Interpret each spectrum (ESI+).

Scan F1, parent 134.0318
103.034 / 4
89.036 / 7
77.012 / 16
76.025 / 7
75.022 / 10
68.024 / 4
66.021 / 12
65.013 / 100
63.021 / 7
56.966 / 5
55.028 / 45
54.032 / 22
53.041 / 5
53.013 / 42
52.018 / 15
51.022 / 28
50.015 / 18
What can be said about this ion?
Best ion formula, uncertain: C4H5N3NaO+. Eluted at 0.3 min.
Possible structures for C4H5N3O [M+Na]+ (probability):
Isocytosine, Nc1nc(=O)cc[nH]1: 0.22
other: 0.78
Annotated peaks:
52.018 = C3H2N+ (loss of CH3N2NaO)
53.013 = C2HN2+ (loss of C2H4NNaO)
55.028 = C2H3N2+ (loss of C2H2NNaO)
65.013 = C3HN2+ (loss of CH4NNaO)

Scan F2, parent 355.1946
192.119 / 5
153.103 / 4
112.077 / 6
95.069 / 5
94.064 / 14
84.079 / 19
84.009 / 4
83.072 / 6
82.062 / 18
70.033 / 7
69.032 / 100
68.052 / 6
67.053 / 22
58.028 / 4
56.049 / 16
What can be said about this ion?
Low-mass fragments fit 84.079 C5H10N+, 56.049 C3H6N+. Eluted at 0.7 min.

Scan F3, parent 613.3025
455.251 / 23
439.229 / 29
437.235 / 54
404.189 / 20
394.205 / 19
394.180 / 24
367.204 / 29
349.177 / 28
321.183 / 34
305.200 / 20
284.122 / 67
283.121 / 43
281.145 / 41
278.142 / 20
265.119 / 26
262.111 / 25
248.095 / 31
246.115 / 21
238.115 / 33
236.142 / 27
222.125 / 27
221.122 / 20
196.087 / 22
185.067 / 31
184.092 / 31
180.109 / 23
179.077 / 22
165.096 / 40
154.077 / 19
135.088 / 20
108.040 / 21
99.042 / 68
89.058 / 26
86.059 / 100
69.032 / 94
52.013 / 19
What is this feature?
Low-mass fragments fit 89.058 C4H9O2+, 86.059 C4H8NO+. Eluted at 1.0 min.

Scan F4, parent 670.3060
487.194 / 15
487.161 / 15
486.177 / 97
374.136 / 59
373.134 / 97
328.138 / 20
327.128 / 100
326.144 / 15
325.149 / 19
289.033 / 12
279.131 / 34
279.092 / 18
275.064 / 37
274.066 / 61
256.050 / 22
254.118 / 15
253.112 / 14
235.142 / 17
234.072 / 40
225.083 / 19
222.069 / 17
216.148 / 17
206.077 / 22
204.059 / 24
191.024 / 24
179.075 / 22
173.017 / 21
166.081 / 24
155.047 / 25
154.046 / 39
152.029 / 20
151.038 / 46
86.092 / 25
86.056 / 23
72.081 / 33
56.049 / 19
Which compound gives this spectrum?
Low-mass fragments fit 72.081 C4H10N+, 56.049 C3H6N+. Eluted at 1.5 min.

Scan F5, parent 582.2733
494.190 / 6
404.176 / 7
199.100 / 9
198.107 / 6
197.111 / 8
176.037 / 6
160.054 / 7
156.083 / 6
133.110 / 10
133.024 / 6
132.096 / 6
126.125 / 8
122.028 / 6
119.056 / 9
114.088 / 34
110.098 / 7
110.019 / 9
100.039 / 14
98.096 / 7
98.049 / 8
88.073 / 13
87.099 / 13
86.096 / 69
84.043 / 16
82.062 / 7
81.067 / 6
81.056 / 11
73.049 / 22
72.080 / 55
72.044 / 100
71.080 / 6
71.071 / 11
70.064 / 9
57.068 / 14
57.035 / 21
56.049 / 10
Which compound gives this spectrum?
Low-mass fragments fit 100.039 C4H6NO2+, 98.096 C6H12N+, 86.096 C5H12N+, 72.080 C4H10N+, 72.044 C3H6NO+, 70.064 C4H8N+, 57.068 C4H9+, 56.049 C3H6N+. Eluted at 1.6 min.

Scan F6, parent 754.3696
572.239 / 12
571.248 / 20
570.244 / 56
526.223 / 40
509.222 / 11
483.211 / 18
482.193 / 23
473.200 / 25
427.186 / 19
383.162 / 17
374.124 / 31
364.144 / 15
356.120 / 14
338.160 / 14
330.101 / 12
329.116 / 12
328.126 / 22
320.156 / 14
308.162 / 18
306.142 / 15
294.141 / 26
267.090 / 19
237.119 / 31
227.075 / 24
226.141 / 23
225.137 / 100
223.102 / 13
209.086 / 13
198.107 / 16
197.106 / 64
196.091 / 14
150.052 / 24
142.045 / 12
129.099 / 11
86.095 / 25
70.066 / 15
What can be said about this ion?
Low-mass fragments fit 86.095 C5H12N+, 70.066 C4H8N+. Eluted at 1.6 min.

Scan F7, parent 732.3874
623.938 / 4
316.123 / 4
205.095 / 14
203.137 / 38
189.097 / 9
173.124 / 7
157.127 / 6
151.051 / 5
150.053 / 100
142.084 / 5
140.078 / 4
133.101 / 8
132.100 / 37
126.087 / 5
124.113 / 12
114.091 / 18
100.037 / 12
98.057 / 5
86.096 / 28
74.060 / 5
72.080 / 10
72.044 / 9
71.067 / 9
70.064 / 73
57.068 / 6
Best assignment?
Low-mass fragments fit 124.113 C8H14N+, 86.096 C5H12N+, 72.080 C4H10N+, 72.044 C3H6NO+, 70.064 C4H8N+, 57.068 C4H9+. Eluted at 1.6 min.

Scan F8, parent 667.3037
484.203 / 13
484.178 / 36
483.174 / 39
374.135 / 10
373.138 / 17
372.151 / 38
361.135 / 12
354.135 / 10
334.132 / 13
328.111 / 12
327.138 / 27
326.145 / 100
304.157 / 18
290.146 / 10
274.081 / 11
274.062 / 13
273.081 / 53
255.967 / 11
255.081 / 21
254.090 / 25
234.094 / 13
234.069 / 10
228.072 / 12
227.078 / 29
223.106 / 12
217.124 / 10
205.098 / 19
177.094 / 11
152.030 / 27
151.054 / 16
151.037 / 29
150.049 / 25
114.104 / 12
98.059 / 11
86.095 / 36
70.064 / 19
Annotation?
Low-mass fragments fit 86.095 C5H12N+, 70.064 C4H8N+. Eluted at 1.7 min.

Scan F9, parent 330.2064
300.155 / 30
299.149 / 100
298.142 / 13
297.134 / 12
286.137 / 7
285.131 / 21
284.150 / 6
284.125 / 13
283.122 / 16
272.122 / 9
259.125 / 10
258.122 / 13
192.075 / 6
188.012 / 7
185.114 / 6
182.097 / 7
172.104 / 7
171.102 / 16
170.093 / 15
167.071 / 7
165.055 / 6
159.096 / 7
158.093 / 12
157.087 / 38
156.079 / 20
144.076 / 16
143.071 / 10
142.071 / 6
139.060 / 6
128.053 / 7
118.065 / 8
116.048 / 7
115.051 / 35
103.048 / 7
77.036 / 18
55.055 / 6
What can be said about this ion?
Low-mass fragments fit 118.065 C8H8N+, 103.048 C3H7N2O2+, 55.055 C4H7+. Eluted at 1.8 min.

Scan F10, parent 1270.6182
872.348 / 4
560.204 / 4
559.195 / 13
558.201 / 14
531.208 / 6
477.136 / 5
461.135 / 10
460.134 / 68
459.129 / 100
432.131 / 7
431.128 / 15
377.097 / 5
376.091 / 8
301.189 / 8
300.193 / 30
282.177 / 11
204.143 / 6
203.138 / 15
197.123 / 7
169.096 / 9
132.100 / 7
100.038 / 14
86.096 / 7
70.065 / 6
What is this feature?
Low-mass fragments fit 86.096 C5H12N+, 70.065 C4H8N+. Eluted at 2.3 min.

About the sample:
Organism or sample type: Antarctic bacteria
MS platform: Agilent QTOF
Study: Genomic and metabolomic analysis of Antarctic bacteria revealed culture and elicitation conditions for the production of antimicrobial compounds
